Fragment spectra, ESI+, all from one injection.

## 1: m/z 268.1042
85.1687 [5], 89.9878 [4], 121.4367 [5], 136.0613 [100] [C5H6N5+], 173.4992 [16]
173.5182 [17], 258.9276 [5]
Result: Composition C10H14N5O4+; not identified further. Eluted at 4.2 min.
Candidates for C10H13N5O4 [M+H]+, with the chance of each: 2-(hydroxymethyl)-5-(2-imino-1H-purin-9-yl)oxolane-3,4-diol, N=c1nc2c(c[nH]1)ncn2C1OC(CO)C(O)C1O, p=0.14 | Adenosine, Nc1ncnc2c1ncn2C1OC(CO)C(O)C1O, p=0.09 | 2-(6-aminopurin-9-yl)oxane-3,4,5-triol, Nc1ncnc2c1ncn2C1OCC(O)C(O)C1O, p=0.05 | not listed, p=0.72

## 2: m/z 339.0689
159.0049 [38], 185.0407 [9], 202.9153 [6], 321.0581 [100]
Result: Ion C13H16NaO9+, likely [M+Na]+ of C13H16O9; structure open. Eluted at 4.2 min.

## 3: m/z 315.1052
153.0521 [10] [C6H10NaO3+], 185.0416 [9] [C6H10NaO5+], 277.7457 [6], 315.1051 [100] [C12H20NaO8+ precursor]
Result: Ion C12H20NaO8+, likely [M+Na]+ of C12H20O8; structure open. Eluted at 4.5 min.
Candidates for C12H20O8 [M+Na]+, with the chance of each: CC1(C)COC(=O)C1OC1OC(CO)C(O)C(O)C1O, p=0.14 | not listed, p=0.86

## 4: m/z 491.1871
85.0280 [38] [C4H5O2+], 97.0281 [10] [C5H5O2+], 123.0439 [6] [C7H7O2+], 127.0385 [17] [C6H7O3+], 132.0439 [100] [C8H6NO+]
145.0489 [22] [C6H9O4+], 230.7669 [5]
Result: Tentatively Proteacin, N#CC(OC1OC(CO)C(O)C(O)C1O)c1ccc(OC2OC(CO)C(O)C(O)C2O)cc1 or a related isomer (C20H27NO12, [M+NH4]+). Eluted at 4.6 min.
Candidates for C20H27NO12 [M+NH4]+, with the chance of each: Proteacin, N#CC(OC1OC(CO)C(O)C(O)C1O)c1ccc(OC2OC(CO)C(O)C(O)C2O)cc1, p=0.20 | Dhurrin 6'-glucoside, N#CC(OC1OC(COC2OC(CO)C(O)C(O)C2O)C(O)C(O)C1O)c1ccc(O)cc1, p=0.03 | not listed, p=0.77

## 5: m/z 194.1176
80.4090 [6], 87.2030 [6], 87.8017 [5], 89.6507 [6], 107.0486 [11] [C7H7O+ loss of C4H9NO]
126.3696 [6], 135.0436 [100] [C8H7O2+ loss of C3H9N], 149.0707 [6], 173.5137 [20]
Result: Composition C11H16NO2+; not identified further. Eluted at 4.2 min.

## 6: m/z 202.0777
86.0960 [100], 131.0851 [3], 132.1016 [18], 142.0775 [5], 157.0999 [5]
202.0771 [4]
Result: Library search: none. No formula scored well. Eluted at 4.2 min.

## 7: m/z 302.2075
86.0960 [100] [C5H12N+], 175.9512 [5], 185.1644 [14] [C10H21N2O+], 282.9047 [5]
Result: Ion C14H28N3O4+, likely [M+H]+ of C14H27N3O4; structure open. Eluted at 5.0 min.
Candidates for C14H27N3O4 [M+H]+, with the chance of each: CC(C)CC(N)C(=O)NCC(=O)NC(CC(C)C)C(=O)O, p=0.14 | Leu-Ile-Gly, CCC(C)C(NC(=O)C(N)CC(C)C)C(=O)NCC(=O)O, p=0.05 | Ile-Leu-Gly, CCC(C)C(N)C(=O)NC(CC(C)C)C(=O)NCC(=O)O, p=0.04 | Ile-Gly-Ile, CCC(C)C(N)C(=O)NCC(=O)NC(C(=O)O)C(C)CC, p=0.03 | not listed, p=0.74

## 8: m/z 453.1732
91.9007 [4], 143.0859 [4] [C11H11+], 171.1163 [9] [C13H15+], 189.1271 [14] [C13H17O+], 203.0523 [100] [C6H12NaO6+]
207.1378 [9] [C13H19O2+], 355.9503 [4], 409.1841 [12], 423.1589 [10], 453.1673 [5] [C20H30NaO10+ precursor]
Result: Ion C20H30NaO10+, likely [M+Na]+ of C20H30O10; structure open. Eluted at 4.3 min.

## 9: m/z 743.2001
104.9619 [4], 150.0840 [4], 185.0419 [17] [C6H10NaO5+], 221.0418 [14] [C9H10NaO5+], 383.0464 [4]
383.0950 [100] [C17H19O10+]
Result: Tentative composition C30H40NaO20+. Eluted at 4.6 min.

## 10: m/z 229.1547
86.0960 [84] [C5H12N+], 87.9442 [7], 116.0701 [100] [C5H10NO2+], 152.9061 [7], 159.8148 [7]
167.8848 [6]
Result: Ion C11H21N2O3+, likely [M+H]+ of C11H20N2O3; structure open. Class: Carboxylic acids and derivatives. Eluted at 4.7 min.
Candidates for C11H20N2O3 [M+H]+, with the chance of each: H-Ile-Pro-OH, CCC(C)C(N)C(=O)N1CCCC1C(=O)O, p=0.20 | Leucylproline, CC(C)CC(N)C(=O)N1CCCC1C(=O)O, p=0.13 | not listed, p=0.67

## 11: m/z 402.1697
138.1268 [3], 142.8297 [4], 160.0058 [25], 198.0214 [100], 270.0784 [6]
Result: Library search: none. Candidate ion formulas, none certain: C17H28N3O6S+ 0.51. If right, neutral C17H27N3O6S, [M+H]+. If C17H28N3O6S+: fragment formulas: 270.0784 C12H16NO4S+, 198.0214 C8H8NO3S+, 160.0058 C5H6NO3S+. Eluted at 4.8 min.

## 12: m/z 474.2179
85.0281 [6] [C4H5O2+], 85.0646 [10] [C5H9O+], 95.0491 [3], 97.0281 [8] [C5H5O2+], 99.0800 [3]
103.0751 [42] [C5H11O2+], 113.0593 [4] [C6H9O2+], 115.0389 [9] [C5H7O3+], 117.0908 [14] [C6H13O2+], 127.0390 [3]
127.0751 [27] [C7H11O2+], 131.0701 [37] [C6H11O3+], 145.0493 [3], 145.0858 [38] [C7H13O3+], 163.0963 [93] [C7H15O4+]
215.1391 [3], 259.1168 [4], 302.1252 [5], 323.3671 [2], 327.1195 [5]
345.1301 [100], 375.2898 [2]
Result: Ion C18H36NO13+, likely [M+NH4]+ of C18H32O13; structure open. Eluted at 5.1 min.

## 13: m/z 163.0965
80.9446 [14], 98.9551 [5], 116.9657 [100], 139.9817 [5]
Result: Reads as inorganic or metal-containing ion. Eluted at 5.0 min.

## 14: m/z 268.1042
136.0614 [100] [C5H6N5+], 142.1294 [6], 233.1537 [6], 238.1532 [6], 247.7592 [6]
251.2223 [6]
Result: Ion C10H14N5O4+, likely [M+H]+ of C10H13N5O4; structure open. Eluted at 5.0 min.
Candidates for C10H13N5O4 [M+H]+, with the chance of each: 2-(hydroxymethyl)-5-(2-imino-1H-purin-9-yl)oxolane-3,4-diol, N=c1nc2c(c[nH]1)ncn2C1OC(CO)C(O)C1O, p=0.13 | 2-(6-aminopurin-9-yl)oxane-3,4,5-triol, Nc1ncnc2c1ncn2C1OCC(O)C(O)C1O, p=0.07 | Adenosine, Nc1ncnc2c1ncn2C1OC(CO)C(O)C1O, p=0.07 | not listed, p=0.73

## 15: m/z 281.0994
118.5617 [5], 136.0612 [100] [C5H6N5+], 148.5038 [6], 148.5151 [11], 152.7568 [5]
159.7769 [6], 162.0406 [52] [C6H4N5O+], 173.4976 [6], 173.5139 [12], 217.3054 [6]
240.0590 [6]
Result: Ion C10H13N6O4+, likely [M+H]+ of C10H12N6O4; structure open. Eluted at 4.6 min.

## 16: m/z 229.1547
86.0960 [80] [C5H12N+], 116.0701 [100] [C5H10NO2+], 121.0462 [5], 173.4959 [14], 173.5130 [36]
Result: Ion C11H21N2O3+, likely [M+H]+ of C11H20N2O3; structure open. Class: Carboxylic acids and derivatives. Eluted at 4.6 min.
Candidates for C11H20N2O3 [M+H]+, with the chance of each: H-Ile-Pro-OH, CCC(C)C(N)C(=O)N1CCCC1C(=O)O, p=0.40 | Leucylproline, CC(C)CC(N)C(=O)N1CCCC1C(=O)O, p=0.11 | not listed, p=0.49

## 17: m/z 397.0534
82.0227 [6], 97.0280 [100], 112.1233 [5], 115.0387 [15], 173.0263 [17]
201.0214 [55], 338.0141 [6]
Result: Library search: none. Candidate ion formulas, none certain: C16H17N2O6S2+ 0.09. Low-mass fragments fit 115.0387 C5H7O3+, 97.0280 C5H5O2+. Eluted at 5.0 min.

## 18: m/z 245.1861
96.0804 [11] [C6H10N+], 97.0643 [3], 114.0909 [100] [C6H12NO+], 115.0749 [3], 132.1015 [15] [C6H14NO2+]
227.1750 [8] [C12H23N2O2+ loss of H2O], 228.1593 [16] [C12H22NO3+ loss of NH3]
Result: Likely N-(6-aminohexanoyl)-6-aminohexanoic acid, NCCCCCC(=O)NCCCCCC(=O)O (C12H24N2O3, [M+H]+). Class: Fatty Acyls. Eluted at 4.3 min.
Candidates for C12H24N2O3 [M+H]+, with the chance of each: N-(6-aminohexanoyl)-6-aminohexanoic acid, NCCCCCC(=O)NCCCCCC(=O)O, p=0.74 | not listed, p=0.26

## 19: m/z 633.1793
132.1015 [6], 133.1455 [2], 157.1327 [3], 165.0745 [2], 203.0524 [3]
203.1384 [6], 237.0655 [3], 269.0807 [33] [C16H13O4+], 291.0255 [4] [C15H8NaO5+], 291.0627 [100] [C16H12NaO4+]
309.0728 [3], 453.1163 [8], 471.1266 [31] [C24H23O10+], 633.1749 [3] [C28H34NaO15+ precursor]
Result: Ion C28H34NaO15+, likely [M+Na]+ of C28H34O15; structure open. Eluted at 4.3 min.

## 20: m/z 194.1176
93.1089 [5], 107.0485 [20] [C7H7O+ loss of C4H9NO], 107.4491 [5], 135.0436 [100] [C8H7O2+ loss of C3H9N], 143.7617 [5]
173.5002 [17], 173.5185 [9]
Result: Composition C11H16NO2+; not identified further. Eluted at 4.4 min.

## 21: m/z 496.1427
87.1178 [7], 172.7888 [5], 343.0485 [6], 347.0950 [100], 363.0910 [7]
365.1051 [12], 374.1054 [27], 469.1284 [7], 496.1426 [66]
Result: Composition C20H27NNaO12+; not identified further. Eluted at 4.6 min.

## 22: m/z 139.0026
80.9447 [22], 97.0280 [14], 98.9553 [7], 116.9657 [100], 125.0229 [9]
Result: Reads as inorganic or metal-containing ion. Eluted at 4.5 min.

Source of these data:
Mass spectrometer: Orbitrap Fusion
Sample: method: HSS T3 reversed-phase LC, positive ESI, Orbitrap Fusion; run type: pooled QC
Project: Sorghum Root Metabolomics
MassIVE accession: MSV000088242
